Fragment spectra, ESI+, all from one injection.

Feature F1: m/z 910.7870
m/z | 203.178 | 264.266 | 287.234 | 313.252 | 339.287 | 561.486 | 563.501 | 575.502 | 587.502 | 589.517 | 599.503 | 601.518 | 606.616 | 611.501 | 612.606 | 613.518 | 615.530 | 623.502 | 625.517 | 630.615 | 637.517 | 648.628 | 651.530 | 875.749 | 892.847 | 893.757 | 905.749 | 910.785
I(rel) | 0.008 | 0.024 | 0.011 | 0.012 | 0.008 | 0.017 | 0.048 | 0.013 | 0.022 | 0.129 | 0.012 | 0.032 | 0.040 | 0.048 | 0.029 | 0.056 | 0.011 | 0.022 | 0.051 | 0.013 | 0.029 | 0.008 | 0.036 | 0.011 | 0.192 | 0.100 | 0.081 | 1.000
ann | C15H23+ | C18H34N+ | - | C22H33O+ | C21H39O3+ | C36H65O4+ | C36H67O4+ | C37H67O4+ | C38H67O4+ | C38H69O4+ | C39H67O4+ | C39H69O4+ | C40H80NO2+ | C40H67O4+ | C42H78NO+ | C40H69O4+ | C40H71O4+ | C41H67O4+ | C41H69O4+ | C42H80NO2+ | C42H69O4+ | C42H82NO3+ | C43H71O4+ | C58H99O5+ | - | C58H101O6+ | - | C58H104NO6+ (precursor)
Result: Ion formula C58H104NO6+; adduct and structure open. Class: Glycerolipids. Confidence 0.99. RT = 10.2 min

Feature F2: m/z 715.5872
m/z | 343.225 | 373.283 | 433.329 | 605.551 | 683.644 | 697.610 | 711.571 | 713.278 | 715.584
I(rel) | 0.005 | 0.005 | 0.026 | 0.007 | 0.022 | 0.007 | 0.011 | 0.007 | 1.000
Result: Best ion formula, uncertain: C43H80NaO6+. This ion alone may not settle the call. RT = 9.2 min

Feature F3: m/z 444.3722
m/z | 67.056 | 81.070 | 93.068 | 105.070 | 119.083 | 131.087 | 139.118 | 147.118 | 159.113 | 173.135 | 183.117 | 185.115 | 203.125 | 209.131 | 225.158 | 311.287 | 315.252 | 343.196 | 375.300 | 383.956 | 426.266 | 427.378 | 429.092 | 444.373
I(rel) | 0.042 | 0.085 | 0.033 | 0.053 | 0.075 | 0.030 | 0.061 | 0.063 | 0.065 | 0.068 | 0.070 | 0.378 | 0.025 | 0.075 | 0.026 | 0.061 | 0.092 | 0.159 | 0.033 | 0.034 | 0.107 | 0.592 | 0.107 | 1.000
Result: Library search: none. No formula scored well. By mass alone: 105.070 C8H9+, 81.070 C6H9+. RT = 9.6 min

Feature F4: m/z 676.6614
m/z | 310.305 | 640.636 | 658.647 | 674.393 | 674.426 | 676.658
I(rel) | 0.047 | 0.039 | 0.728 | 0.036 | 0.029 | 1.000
ann | - | C44H82NO+ | C44H84NO2+ | - | - | C44H86NO3+ (precursor)
Result: A weak lead: Cer 44:2;O2, C44H85NO3, [M+H]+. Confidence 0.56. RT = 8.7 min

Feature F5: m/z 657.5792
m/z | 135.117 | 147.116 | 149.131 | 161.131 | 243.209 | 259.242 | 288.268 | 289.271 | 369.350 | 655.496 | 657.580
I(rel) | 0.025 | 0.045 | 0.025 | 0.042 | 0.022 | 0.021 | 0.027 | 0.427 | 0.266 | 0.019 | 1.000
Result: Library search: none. No formula scored well. By mass alone: 147.116 C11H15+, 135.117 C10H15+. RT = 10.9 min

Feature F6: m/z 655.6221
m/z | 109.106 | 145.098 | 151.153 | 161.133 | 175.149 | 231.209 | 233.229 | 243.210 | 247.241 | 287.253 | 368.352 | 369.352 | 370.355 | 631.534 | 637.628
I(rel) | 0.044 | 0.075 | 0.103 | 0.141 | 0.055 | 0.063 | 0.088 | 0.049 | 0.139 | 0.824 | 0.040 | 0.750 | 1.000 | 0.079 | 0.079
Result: Best ion formula, uncertain: C45H83S+. RT = 10.8 min

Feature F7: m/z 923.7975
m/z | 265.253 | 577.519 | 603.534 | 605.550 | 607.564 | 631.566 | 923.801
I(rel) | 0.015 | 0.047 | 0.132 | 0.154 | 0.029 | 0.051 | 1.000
ann | C18H33O+ | - | - | - | - | - | C58H108NaO6+ (precursor)
Result: Best ion formula, uncertain: C58H108NaO6+. RT = 10.8 min

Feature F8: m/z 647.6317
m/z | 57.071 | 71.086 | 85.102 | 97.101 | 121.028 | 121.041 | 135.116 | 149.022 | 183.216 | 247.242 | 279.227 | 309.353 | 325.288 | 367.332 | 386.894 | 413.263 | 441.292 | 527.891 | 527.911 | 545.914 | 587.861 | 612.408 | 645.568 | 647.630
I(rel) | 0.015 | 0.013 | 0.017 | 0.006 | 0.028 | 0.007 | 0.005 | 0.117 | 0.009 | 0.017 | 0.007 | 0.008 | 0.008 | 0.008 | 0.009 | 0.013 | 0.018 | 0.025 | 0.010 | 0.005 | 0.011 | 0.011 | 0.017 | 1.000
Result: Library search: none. No formula scored well. By mass alone: 97.101 C7H13+, 85.102 C6H13+, 71.086 C5H11+, 57.071 C4H9+. RT = 11.8 min

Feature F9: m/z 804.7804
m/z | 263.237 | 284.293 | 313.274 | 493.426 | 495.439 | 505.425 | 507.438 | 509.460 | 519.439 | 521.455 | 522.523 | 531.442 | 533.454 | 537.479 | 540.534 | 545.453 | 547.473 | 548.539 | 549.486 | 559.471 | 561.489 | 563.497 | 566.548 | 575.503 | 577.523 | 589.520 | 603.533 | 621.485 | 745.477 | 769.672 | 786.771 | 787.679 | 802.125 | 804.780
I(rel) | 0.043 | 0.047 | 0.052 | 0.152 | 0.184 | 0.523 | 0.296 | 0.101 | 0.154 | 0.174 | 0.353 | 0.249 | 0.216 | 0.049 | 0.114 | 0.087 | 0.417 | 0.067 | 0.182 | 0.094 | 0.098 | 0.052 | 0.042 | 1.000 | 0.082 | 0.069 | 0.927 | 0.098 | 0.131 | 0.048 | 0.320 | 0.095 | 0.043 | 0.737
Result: Best ion formula, uncertain: C52H102NO4+. RT = 9.8 min

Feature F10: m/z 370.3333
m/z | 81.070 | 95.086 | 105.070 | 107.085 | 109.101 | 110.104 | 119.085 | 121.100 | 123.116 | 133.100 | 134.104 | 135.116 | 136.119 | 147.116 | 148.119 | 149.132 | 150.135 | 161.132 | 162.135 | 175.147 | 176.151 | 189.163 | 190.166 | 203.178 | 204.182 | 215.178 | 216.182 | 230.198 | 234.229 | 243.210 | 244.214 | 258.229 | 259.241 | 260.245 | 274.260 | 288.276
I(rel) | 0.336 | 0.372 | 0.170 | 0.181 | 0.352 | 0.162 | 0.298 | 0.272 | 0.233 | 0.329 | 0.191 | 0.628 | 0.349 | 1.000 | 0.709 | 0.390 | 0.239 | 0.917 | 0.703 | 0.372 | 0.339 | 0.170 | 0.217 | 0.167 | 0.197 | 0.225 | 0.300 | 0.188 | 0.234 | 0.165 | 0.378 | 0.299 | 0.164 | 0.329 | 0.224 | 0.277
ann | C6H9+ | C7H11+ | C8H9+ | C8H11+ | C8H13+ | - | C9H11+ | C9H13+ | C9H15+ | C10H13+ | - | C10H15+ | - | C11H15+ | - | C11H17+ | - | C12H17+ | - | C13H19+ | - | C14H21+ | - | C15H23+ | - | - | - | - | - | - | - | - | C19H31+ | - | - | -
Result: Best ion formula, uncertain: C22H44NO3+. The call may need more than this one scan. Confidence 0.59. RT = 10.6 min

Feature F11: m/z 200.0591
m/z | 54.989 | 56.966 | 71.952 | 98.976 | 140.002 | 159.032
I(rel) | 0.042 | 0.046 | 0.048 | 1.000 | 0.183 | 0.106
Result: Reads as calcium adduct ion (CaC7H14NO3+). Confidence 0.58. RT = 9.6 min

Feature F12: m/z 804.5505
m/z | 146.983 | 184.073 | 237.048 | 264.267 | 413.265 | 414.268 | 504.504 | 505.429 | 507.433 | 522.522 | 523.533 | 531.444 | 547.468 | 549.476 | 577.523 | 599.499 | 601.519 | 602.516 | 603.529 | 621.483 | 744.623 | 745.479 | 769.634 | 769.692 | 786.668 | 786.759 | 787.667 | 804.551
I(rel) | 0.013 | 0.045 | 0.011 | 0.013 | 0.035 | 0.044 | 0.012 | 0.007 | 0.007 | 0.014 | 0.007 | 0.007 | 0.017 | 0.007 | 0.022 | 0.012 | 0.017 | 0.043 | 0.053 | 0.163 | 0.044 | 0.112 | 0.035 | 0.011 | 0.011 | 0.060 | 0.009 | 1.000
ann | C4H4O4P+ | - | C6H15NaO6P+ | - | - | - | - | - | - | C34H68NO2+ | - | - | - | - | C40H67NO+• | - | - | C38H68NO4+ | - | - | - | C41H71NaO8P+ | - | - | - | - | - | C44H80NNaO8P+ (precursor)
Result: Best ion formula, uncertain: C44H80NNaO8P+. Class: Glycerophospholipids. Confidence 0.59. RT = 9.6 min

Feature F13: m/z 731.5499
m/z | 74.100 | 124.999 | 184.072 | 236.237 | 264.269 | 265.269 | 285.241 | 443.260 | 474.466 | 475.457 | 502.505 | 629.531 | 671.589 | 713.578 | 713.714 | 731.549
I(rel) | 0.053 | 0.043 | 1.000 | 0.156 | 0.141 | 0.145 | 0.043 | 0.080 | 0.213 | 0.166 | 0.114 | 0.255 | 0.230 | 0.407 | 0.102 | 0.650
ann | - | - | C5H15NO4P+ | C16H30N+ | C18H34N+ | - | - | - | C32H60NO+ | - | - | - | - | - | - | C43H76N2O5P+ (precursor)
Result: Likely the lipid SM 38:6;O2 (C43H77N2O6P, [M+H-H2O]+). Confidence 0.73. RT = 9.3 min

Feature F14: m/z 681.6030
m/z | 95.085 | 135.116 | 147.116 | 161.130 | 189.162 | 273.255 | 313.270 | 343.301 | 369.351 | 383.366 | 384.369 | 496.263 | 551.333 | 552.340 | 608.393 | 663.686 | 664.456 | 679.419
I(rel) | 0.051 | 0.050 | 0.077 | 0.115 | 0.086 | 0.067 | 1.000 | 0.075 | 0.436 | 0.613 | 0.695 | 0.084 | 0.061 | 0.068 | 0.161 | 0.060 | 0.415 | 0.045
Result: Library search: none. No formula scored well. By mass alone: 147.116 C11H15+, 135.116 C10H15+, 95.085 C7H11+. RT = 10.8 min

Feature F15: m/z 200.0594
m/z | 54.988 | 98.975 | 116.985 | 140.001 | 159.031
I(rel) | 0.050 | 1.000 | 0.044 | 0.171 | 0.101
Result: Reads as calcium adduct ion (CaC7H14NO3+). Confidence 0.58. RT = 11.5 min

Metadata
Organism or sample type: Homo sapiens
Preparation in this study: Serum lipid extraction.
Material: serum
Clinical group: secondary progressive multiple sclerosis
Method: LC-QTOF positive mode
Dataset: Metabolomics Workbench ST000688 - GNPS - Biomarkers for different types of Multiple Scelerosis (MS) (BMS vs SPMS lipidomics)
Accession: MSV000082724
